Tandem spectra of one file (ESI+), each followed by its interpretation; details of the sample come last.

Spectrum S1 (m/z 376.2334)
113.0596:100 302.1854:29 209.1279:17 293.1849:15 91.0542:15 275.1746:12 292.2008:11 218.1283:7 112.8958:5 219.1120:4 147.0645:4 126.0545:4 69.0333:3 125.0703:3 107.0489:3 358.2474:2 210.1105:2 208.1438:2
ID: Tentative composition C18H34NO7+. RT = 0.5 min.
Assigned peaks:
113.0596 C6H9O2+
91.0542 C7H7+
Ranked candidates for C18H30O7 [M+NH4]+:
C=CC(=O)OCC(C)OCC(C)OCC(C)OCC(C)OC(=O)C=C, p=0.35
C=CC(=O)OC(C)COC(C)COCC(C)OCC(C)OC(=O)C=C (in silico), p=0.03
not listed, p=0.62

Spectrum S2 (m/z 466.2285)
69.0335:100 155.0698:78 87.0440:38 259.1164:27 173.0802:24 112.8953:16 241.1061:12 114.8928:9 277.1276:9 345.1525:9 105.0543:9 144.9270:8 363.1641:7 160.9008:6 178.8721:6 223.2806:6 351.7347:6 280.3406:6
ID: Tentatively CC(O)CC(=O)OC(C)CC(=O)OC(C)CC(=O)OC(C)CC(=O)OC(C)CC(=O)O (C20H32O11, [M+NH4]+). Likely class: Carboxylic acids and derivatives. RT = 0.6 min.
Assigned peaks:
363.1641 C16H27O9+
277.1276 C12H21O7+
173.0802 C8H13O4+
155.0698 C8H11O3+
105.0543 C4H9O3+
87.0440 C4H7O2+
69.0335 C4H5O+
Ranked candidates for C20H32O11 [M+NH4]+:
CC(O)CC(=O)OC(C)CC(=O)OC(C)CC(=O)OC(C)CC(=O)OC(C)CC(=O)O, p=0.65
not listed, p=0.35

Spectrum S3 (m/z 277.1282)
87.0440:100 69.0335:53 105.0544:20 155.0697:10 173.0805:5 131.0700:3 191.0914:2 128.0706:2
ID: [M+H]+ of C12H20O7, probably 3R-[3R-(3R-Hydroxybutyryloxy)-butyryloxy)buteric acid, CC(O)CC(=O)OC(C)CC(=O)OC(C)CC(=O)O. Likely class: Carboxylic acids and derivatives. RT = 0.6 min.
Assigned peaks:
173.0805 C8H13O4+
155.0697 C8H11O3+
105.0544 C4H9O3+
87.0440 C4H7O2+
69.0335 C4H5O+
Ranked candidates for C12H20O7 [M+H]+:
3R-[3R-(3R-Hydroxybutyryloxy)-butyryloxy)buteric acid, CC(O)CC(=O)OC(C)CC(=O)OC(C)CC(=O)O, p=0.75
not listed, p=0.25

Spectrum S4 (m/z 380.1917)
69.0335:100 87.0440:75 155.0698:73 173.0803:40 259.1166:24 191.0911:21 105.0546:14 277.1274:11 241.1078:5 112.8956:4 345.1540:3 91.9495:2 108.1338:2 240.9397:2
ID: [M+NH4]+ of C16H26O9, probably CC(O)CC(=O)OC(C)CC(=O)OC(C)CC(=O)OC(C)CC(=O)O. RT = 0.6 min.
Assigned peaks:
277.1274 C12H21O7+
191.0911 C8H15O5+
173.0803 C8H13O4+
155.0698 C8H11O3+
105.0546 C4H9O3+
87.0440 C4H7O2+
69.0335 C4H5O+
Ranked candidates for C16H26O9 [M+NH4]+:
CC(O)CC(=O)OC(C)CC(=O)OC(C)CC(=O)OC(C)CC(=O)O, p=0.78
not listed, p=0.22

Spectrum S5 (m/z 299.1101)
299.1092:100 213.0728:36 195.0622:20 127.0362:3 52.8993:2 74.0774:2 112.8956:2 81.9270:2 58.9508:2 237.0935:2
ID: [M+Na]+ of C12H20O7, probably 3R-[3R-(3R-Hydroxybutyryloxy)-butyryloxy)buteric acid, CC(O)CC(=O)OC(C)CC(=O)OC(C)CC(=O)O. RT = 0.6 min.
Assigned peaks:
299.1092 precursor
213.0728 C8H14NaO5+
195.0622 C8H12NaO4+
127.0362 C4H8NaO3+
Ranked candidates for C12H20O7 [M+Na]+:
3R-[3R-(3R-Hydroxybutyryloxy)-butyryloxy)buteric acid, CC(O)CC(=O)OC(C)CC(=O)OC(C)CC(=O)O, p=0.70
not listed, p=0.30

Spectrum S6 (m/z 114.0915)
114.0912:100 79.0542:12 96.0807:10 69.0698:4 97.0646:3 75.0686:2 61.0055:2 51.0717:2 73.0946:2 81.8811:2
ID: Tentatively Caprolactam, OC1=NCCCCC1 (C6H11NO, [M+H]+). RT = 0.7 min.
Assigned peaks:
114.0912 precursor
97.0646 C6H9O+
96.0807 C6H10N+
79.0542 C6H7+
69.0698 C5H9+
Ranked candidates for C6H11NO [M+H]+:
Caprolactam, OC1=NCCCCC1, p=0.69
not listed, p=0.31

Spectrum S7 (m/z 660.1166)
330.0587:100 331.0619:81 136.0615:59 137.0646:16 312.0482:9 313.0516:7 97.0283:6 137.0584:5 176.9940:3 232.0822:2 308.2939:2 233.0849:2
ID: Fragments with one fitting formula: 136.0615 C5H6N5+, 97.0283 C5H5O2+. Often a marker: 136.0615 (protonated adenine); isomers are possible. RT = 1.5 min

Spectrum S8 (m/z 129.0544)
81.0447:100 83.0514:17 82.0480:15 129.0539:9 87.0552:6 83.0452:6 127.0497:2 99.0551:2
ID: Fragments with one fitting formula: 87.0552 C3H7N2O+, 81.0447 C4H5N2+. RT = 1.5 min

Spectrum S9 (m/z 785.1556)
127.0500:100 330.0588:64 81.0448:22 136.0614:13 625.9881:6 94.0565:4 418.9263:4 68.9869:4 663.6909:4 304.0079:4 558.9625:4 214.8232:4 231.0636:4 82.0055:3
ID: Fragments with one fitting formula: 136.0614 C5H6N5+, 127.0500 C5H7N2O2+, 81.0448 C4H5N2+. RT = 1.5 min

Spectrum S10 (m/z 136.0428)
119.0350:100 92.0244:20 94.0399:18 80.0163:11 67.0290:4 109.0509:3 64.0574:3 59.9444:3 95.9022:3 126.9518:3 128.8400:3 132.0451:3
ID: Tentative composition C4H10NO2S+. The call may need more than this one scan. RT = 1.7 min

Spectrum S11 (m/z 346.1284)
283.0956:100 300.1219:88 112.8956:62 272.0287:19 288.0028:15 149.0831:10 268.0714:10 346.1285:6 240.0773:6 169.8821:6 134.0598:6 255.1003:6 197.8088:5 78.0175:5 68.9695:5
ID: Ion C18H20NO6+, likely [M+H]+ of C18H19NO6; structure open. RT = 1.9 min

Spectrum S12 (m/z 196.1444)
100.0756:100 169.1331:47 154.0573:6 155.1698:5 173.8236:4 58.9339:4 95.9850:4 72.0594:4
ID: Ion C10H18N3O+, likely [M+H]+ of C10H17N3O; structure open. RT = 2.5 min.
Assigned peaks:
169.1331 C9H17N2O+
100.0756 C5H10NO+

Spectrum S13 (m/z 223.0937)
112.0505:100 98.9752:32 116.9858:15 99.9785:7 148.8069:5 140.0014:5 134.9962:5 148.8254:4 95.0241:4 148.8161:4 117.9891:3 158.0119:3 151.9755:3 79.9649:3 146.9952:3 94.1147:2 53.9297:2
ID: Tentative composition C8H11N6O2+. The call may need more than this one scan. RT = 2.7 min.
Assigned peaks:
112.0505 C4H6N3O+

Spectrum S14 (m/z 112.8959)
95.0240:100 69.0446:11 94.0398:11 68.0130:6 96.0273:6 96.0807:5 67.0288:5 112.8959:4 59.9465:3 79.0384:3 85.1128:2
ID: Unknown. RT = 2.7 min

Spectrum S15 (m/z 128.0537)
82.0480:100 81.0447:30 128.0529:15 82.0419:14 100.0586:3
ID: Mass differences fit CH2O2 to 82.0480. RT = 4.5 min

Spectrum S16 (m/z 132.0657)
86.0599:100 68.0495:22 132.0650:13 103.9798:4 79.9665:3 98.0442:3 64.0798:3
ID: Tentatively 4-hydroxyproline, O=C(O)C1CC(O)CN1 (C5H9NO3, [M+H]+). RT = 5.0 min.
Assigned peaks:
132.0650 precursor
86.0599 C4H8NO+
68.0495 C4H6N+
Ranked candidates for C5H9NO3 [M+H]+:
4-hydroxyproline, O=C(O)C1CC(O)CN1, p=0.53
4-(hydroxymethyl)azetidine-2-carboxylic acid, O=C(O)C1CC(CO)N1, p=0.06
not listed, p=0.41

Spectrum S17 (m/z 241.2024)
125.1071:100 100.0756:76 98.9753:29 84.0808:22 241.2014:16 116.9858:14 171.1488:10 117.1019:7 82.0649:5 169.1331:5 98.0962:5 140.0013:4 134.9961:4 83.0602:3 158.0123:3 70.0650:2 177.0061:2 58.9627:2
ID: Ion C12H25N4O+, likely [M+H]+ of C12H24N4O; structure open. RT = 5.5 min.
Assigned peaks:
241.2014 precursor
171.1488 C9H19N2O+
169.1331 C9H17N2O+
125.1071 C7H13N2+
117.1019 C5H13N2O+
100.0756 C5H10NO+
98.0962 C6H12N+
84.0808 C5H10N+
82.0649 C5H8N+
Ranked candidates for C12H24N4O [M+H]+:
CC(=O)NCCCNCCCCNCCC#N (in silico), p=0.20
not listed, p=0.80

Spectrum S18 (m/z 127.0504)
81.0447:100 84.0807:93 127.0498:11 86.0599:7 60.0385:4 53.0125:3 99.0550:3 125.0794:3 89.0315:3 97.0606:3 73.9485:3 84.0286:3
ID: Tentative composition C5H7N2O2+. The call may need more than this one scan. RT = 5.5 min.
Assigned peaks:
127.0498 precursor
81.0447 C4H5N2+
Ranked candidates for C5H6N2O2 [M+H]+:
4-imidazoleacetic acid, O=C(O)Cc1cnc[nH]1, p=0.40
4,5-dihydropyrimidine-4-carboxylic acid, O=C(O)C1CC=NC=N1, p=0.09
not listed, p=0.51

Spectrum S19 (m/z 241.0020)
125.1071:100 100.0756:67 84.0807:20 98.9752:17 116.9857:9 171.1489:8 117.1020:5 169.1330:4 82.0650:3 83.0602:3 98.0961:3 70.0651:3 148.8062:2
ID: Unknown. RT = 5.6 min

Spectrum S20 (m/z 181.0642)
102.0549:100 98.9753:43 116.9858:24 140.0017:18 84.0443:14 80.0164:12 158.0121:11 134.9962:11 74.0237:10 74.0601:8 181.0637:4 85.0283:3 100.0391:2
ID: [M+H]+ of C5H12N2O3S, probably Methionine Sulfoximine, CS(=N)(=O)CCC(N)C(=O)O. Likely class: Carboxylic acids and derivatives. RT = 5.6 min.
Assigned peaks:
181.0637 precursor
102.0549 C4H8NO2+
84.0443 C4H6NO+
80.0164 CH6NOS+
74.0601 C3H8NO+
74.0237 C2H4NO2+
Ranked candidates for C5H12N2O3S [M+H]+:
Methionine Sulfoximine, CS(=N)(=O)CCC(N)C(=O)O, p=0.76
CN=[SH](=O)CCC(N)C(=O)O (in silico), p=0.03
not listed, p=0.21

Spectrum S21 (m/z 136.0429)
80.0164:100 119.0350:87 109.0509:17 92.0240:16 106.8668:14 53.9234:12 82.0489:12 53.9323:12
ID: Ion C4H10NO2S+, likely [M+H]+ of C4H9NO2S; structure open. RT = 5.7 min

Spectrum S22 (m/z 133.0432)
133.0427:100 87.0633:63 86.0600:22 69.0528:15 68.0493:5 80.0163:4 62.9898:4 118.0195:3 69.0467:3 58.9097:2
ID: Fragments with one fitting formula: 86.0600 C4H8NO+, 68.0493 C4H6N+. RT = 5.7 min

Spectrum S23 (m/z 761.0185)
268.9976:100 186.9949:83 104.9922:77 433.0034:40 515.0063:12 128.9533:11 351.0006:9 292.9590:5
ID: Reads as salt cluster ion (C18H27O18Na10+). RT = 5.9 min

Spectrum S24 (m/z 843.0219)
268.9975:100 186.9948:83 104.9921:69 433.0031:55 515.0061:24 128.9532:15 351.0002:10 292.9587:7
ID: Reads as salt cluster ion (C20H30O20Na11+). RT = 5.9 min

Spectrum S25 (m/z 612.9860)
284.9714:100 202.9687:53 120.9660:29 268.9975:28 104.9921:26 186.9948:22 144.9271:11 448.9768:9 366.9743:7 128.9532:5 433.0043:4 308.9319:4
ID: Likely inorganic or metal-containing ion. RT = 5.9 min

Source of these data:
Instrument: Thermo Fusion
Material: metabolite standards
Run type: standard
Method: positive ion mode
Title: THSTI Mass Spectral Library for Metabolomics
Tags: metabolomics, standards
